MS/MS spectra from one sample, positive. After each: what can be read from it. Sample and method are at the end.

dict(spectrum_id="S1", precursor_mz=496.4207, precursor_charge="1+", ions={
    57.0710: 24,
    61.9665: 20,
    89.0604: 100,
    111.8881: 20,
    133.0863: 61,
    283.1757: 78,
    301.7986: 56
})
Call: Likely formula C26H54O7 ([M+NH4]+, ion C26H58NO7+). Estimated probability 0.76. Retention time: 8.0 min. CE 40.
Candidates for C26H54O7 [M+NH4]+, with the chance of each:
- 3,6,9,12,15,18-Hexaoxadotriacontan-1-ol, CCCCCCCCCCCCCCOCCOCCOCCOCCOCCOCCO: 0.26
- CCCCCCCCCCCCC(C)OCCOCCOCCOCCOCCOCCO (in silico): 0.05
- something else: 0.69
Peak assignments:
- 57.0710 C4H9+

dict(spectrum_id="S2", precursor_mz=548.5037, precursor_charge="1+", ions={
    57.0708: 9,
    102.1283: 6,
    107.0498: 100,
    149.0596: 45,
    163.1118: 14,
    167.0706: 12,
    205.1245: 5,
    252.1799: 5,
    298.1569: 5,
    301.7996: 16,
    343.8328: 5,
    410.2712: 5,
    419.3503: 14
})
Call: [M+NH4]+ of C35H62O3; probably Irganox 1076, CCCCCCCCCCCCCCCCCCOC(=O)CCc1cc(C(C)(C)C)c(O)c(C(C)(C)C)c1 or a near isomer. Likely class: Fatty Acyls. A better scan would help confirm this. Estimated probability 0.78. Retention time: 8.0 min. CE 40.
Candidates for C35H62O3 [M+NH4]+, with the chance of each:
- Irganox 1076, CCCCCCCCCCCCCCCCCCOC(=O)CCc1cc(C(C)(C)C)c(O)c(C(C)(C)C)c1: 0.78
- something else: 0.22
Peak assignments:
- 57.0708 C4H9+
- 107.0498 C7H7O+
- 163.1118 C11H15O+
- 167.0706 C9H11O3+
- 205.1245 C13H17O2+

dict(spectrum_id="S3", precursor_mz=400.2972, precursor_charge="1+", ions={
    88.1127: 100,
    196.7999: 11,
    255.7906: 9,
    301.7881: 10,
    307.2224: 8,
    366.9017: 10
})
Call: Fragments with one fitting formula: 88.1127 C5H14N+. Candidate ion formulas, none certain: C22H43NO3P+ (score 0.10, explains 39%). Retention time: 8.0 min. CE 40.

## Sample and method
Mass spectrometer: Thermo Q Exactive HF hybrid Orbitrap
Sample: run type: blank
Project: Evolutionary genomics identifies host-directed therapeutics to treat intracellular bacterial infections
